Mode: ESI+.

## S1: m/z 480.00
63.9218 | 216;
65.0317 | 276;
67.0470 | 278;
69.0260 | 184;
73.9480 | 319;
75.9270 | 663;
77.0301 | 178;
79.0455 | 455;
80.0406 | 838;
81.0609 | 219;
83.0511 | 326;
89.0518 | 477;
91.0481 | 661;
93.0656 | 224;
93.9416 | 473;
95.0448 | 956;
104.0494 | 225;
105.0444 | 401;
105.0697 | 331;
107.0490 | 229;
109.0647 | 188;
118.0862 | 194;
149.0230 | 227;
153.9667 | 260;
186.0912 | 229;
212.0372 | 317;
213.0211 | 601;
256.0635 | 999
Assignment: Likely inorganic or metal-containing ion. A better scan would help confirm this. It comes off at 7.4 min.

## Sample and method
Source given for the study: Water
Study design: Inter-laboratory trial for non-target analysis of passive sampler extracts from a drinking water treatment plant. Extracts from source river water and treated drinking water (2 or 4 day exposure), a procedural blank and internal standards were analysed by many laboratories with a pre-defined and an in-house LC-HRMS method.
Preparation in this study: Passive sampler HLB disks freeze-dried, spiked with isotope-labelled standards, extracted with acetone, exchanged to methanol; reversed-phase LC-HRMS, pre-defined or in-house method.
Material: river water passive sampler extract
Method: in-house method, reversed-phase LC-HRMS
